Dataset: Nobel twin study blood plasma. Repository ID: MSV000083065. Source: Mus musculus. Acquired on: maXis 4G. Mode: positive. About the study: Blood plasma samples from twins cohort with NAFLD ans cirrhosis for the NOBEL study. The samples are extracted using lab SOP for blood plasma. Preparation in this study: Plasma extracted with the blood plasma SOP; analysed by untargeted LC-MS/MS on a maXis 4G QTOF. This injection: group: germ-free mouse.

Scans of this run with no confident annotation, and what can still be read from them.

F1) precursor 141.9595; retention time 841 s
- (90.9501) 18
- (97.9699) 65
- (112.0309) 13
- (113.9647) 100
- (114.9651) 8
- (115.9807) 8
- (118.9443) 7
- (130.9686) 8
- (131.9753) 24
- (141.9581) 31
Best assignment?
Reads as inorganic or metal-containing ion.

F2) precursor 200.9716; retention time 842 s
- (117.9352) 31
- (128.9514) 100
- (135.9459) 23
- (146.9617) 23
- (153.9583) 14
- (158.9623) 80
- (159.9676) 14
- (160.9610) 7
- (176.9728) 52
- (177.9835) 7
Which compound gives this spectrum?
Reads as inorganic or metal-containing ion.

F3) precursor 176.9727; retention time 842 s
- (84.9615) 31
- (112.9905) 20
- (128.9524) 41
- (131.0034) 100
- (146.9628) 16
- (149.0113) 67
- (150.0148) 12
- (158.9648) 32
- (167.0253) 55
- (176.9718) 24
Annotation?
Mass differences fit CH2O to 146.9628.

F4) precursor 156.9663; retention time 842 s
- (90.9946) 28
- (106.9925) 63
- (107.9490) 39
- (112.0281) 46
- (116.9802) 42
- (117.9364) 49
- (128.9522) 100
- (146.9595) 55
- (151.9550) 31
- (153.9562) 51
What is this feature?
Reads as inorganic or metal-containing ion.

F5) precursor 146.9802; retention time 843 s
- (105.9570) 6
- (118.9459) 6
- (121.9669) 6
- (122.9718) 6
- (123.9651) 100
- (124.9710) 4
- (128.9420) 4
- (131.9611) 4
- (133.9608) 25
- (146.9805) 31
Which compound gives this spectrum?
Reads as inorganic or metal-containing ion.

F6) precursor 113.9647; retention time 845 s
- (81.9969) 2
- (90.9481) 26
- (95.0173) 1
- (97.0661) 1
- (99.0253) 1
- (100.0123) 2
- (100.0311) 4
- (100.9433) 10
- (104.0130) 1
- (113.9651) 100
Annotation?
Likely iron adduct ion: FeC2H4NO+.

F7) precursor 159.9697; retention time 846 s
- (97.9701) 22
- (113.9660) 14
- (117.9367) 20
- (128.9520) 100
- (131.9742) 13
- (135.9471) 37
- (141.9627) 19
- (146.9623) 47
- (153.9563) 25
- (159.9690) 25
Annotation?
Reads as inorganic or metal-containing ion.

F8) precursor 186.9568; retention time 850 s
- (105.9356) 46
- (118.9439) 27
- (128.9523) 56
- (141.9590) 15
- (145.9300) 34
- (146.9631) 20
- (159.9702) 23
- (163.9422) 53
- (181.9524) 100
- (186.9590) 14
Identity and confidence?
Reads as inorganic or metal-containing ion.

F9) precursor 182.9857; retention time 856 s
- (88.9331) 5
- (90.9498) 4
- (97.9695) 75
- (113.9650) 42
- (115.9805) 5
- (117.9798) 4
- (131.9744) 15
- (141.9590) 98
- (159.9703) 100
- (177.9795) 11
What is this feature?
Reads as inorganic or metal-containing ion.

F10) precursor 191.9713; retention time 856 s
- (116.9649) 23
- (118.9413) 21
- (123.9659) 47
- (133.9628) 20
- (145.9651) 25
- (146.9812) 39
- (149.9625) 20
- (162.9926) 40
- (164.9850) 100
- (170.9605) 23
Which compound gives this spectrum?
Reads as inorganic or metal-containing ion.

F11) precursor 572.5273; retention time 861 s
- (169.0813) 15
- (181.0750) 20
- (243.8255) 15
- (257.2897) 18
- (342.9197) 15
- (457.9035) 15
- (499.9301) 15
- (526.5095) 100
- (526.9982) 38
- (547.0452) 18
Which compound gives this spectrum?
Reads as inorganic or metal-containing ion.

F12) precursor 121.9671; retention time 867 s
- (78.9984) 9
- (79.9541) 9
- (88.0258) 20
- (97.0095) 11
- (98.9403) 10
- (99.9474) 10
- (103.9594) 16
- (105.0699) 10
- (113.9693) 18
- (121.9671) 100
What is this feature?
Reads as inorganic or metal-containing ion. This scan alone may not settle the call.

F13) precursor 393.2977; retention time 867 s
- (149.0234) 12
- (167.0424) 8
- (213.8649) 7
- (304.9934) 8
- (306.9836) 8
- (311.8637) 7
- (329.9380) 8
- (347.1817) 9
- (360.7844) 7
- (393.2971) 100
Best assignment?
Composition C22H42NaO4+; not identified further. Another ion of the same compound would help confirm this.

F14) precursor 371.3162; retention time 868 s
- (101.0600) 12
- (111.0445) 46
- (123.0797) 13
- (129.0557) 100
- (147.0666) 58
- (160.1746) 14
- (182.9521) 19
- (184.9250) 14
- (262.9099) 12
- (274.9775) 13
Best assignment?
Composition C22H43O4+; not identified further.

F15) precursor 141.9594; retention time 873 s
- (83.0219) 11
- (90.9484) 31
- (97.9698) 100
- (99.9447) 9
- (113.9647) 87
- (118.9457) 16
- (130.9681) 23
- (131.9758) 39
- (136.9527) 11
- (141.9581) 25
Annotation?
Reads as inorganic or metal-containing ion.

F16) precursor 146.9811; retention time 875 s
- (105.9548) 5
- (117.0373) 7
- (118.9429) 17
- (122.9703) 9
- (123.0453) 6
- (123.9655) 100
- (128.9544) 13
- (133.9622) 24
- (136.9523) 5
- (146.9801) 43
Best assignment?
Reads as inorganic or metal-containing ion.

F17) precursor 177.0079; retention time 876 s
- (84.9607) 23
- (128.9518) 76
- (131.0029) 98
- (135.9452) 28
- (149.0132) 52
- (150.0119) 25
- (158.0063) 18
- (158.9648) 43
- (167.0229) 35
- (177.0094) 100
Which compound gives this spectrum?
Reads as inorganic or metal-containing ion.

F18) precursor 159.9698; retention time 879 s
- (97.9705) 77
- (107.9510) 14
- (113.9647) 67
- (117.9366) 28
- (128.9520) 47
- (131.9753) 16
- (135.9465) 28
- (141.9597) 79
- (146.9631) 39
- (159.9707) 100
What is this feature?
Reads as inorganic or metal-containing ion.

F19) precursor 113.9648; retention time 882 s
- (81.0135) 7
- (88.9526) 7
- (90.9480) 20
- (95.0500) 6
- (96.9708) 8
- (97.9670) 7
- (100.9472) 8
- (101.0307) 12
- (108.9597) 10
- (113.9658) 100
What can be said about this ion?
Reads as inorganic or metal-containing ion.

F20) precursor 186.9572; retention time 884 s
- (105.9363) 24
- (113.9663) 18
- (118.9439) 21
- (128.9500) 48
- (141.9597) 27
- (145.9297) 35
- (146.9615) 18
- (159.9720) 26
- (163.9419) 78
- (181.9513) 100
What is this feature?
Reads as inorganic or metal-containing ion.

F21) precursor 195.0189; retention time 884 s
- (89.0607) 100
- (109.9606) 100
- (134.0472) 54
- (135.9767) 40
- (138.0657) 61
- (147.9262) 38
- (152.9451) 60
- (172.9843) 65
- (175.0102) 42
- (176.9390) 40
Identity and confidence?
Reads as inorganic or metal-containing ion.

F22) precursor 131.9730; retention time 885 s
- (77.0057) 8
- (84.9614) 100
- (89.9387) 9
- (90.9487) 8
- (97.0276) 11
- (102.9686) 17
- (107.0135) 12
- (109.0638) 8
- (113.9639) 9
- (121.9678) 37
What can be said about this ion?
Reads as inorganic or metal-containing ion.

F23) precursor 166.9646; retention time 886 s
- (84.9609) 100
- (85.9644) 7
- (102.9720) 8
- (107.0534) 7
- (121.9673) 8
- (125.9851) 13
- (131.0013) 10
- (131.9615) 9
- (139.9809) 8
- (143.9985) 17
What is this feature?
Reads as inorganic or metal-containing ion.

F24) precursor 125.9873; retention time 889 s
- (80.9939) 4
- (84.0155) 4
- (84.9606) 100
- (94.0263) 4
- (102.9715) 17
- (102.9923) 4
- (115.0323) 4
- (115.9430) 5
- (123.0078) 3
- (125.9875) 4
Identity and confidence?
Reads as inorganic or metal-containing ion.

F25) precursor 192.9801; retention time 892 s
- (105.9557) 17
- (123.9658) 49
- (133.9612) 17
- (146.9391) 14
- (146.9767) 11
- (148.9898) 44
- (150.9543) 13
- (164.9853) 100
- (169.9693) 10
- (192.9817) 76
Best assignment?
Reads as inorganic or metal-containing ion.

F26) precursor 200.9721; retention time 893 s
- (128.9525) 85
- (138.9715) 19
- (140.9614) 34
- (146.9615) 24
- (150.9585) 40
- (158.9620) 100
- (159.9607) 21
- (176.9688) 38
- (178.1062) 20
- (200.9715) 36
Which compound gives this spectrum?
Reads as inorganic or metal-containing ion.

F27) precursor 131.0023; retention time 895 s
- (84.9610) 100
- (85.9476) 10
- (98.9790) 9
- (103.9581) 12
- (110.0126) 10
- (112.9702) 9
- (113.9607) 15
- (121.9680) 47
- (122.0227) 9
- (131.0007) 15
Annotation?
Reads as inorganic or metal-containing ion.

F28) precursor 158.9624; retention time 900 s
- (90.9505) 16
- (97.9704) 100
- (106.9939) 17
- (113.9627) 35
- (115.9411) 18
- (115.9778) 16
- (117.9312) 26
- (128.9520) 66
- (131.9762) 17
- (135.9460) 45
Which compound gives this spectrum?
Reads as inorganic or metal-containing ion.
